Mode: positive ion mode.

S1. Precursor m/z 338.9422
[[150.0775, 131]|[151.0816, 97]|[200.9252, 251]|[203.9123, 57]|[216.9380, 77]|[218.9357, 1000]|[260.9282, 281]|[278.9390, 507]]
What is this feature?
Likely inorganic or metal-containing ion. (p = 0.80). tR 3.1 min.

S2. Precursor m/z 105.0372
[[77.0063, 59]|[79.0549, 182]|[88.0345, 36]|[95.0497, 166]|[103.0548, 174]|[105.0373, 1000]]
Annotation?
Losses from the precursor: C2H4 to 77.0063. tR 3.1 min.

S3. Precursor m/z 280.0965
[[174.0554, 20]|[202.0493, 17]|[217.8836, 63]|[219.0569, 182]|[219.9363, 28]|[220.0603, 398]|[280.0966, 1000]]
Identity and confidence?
Reads as calcium adduct ion (CaC11H18N3O3+). (p = 0.67). tR 3.1 min.

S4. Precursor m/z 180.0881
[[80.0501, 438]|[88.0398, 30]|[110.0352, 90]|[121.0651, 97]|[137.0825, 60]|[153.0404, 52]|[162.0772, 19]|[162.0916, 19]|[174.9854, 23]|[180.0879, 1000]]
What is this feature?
C7H10N5O+; most likely C7H9N5O as [M+H]+. No structure assigned. (p = 0.82). tR 3.1 min.
Fragment ions: 80.0501 = C5H6N+; 110.0352 = C4H4N3O+; 137.0825 = C6H9N4+; 162.0772 = C7H8N5+; 180.0879 = precursor

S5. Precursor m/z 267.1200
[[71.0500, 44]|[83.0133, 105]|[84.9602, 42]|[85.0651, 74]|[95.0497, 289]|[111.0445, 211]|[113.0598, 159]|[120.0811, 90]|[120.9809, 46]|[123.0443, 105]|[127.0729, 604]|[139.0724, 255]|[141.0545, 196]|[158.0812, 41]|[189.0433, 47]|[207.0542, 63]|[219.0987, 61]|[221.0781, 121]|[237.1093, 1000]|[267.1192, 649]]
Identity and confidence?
Losses from the precursor: CH2O to 237.1093, C2H6O to 221.0781. Low-mass fragments fit 141.0545 C7H9O3+, 120.0811 C8H10N+, 113.0598 C6H9O2+, 111.0445 C6H7O2+, 95.0497 C6H7O+, 85.0651 C5H9O+, 83.0133 C4H3O2+. tR 3.2 min.

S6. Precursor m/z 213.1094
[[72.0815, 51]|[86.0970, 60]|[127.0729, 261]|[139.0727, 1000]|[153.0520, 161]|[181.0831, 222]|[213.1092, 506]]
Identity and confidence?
C7H13N6O2+; most likely C7H12N6O2 as [M+H]+. No structure assigned. (p = 0.85). tR 3.2 min.
Structure candidates for C7H12N6O2 [M+H]+, most likely first: COC(=O)CCNc1nc(N)nc(N)n1 (in silico) (14%); COCCC(=O)Nc1nc(N)nc(N)n1 (in silico) (3%); something else (83%)
Fragment ions: 72.0815 = C4H10N+; 181.0831 = C6H9N6O+; 213.1092 = precursor

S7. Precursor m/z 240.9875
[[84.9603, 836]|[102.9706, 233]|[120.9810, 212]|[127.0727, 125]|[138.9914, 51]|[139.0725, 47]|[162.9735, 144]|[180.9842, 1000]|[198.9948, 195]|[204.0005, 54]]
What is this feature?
Likely inorganic or metal-containing ion. (p = 0.80). tR 3.2 min.

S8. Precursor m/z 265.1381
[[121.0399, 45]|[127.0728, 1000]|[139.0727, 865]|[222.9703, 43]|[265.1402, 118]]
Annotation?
[M+H]+ of C7H12N12; a weak lead is Nc1nc(N)nc(NCNc2nc(N)nc(N)n2)n1 or something close to it. (p = 0.51). tR 3.2 min.
Structure candidates for C7H12N12 [M+H]+, most likely first: Nc1nc(N)nc(NCNc2nc(N)nc(N)n2)n1 (42%); something else (58%)

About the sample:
Organisms in the study include: Fungi, Bacteria, Eukaryota
Preparation in this study: Sediment extracts analysed by UHPLC coupled to Q Exactive Orbitrap mass spectrometer.
Study design: Ocean sediments from the Arctic and the Gulf of Maine were profiled by untargeted metabolomics. The runs are single environmental samples with no treatment groups.
Material: ocean sediment
Method: UHPLC Q Exactive Orbitrap
Project: Ocean Sediments
Repository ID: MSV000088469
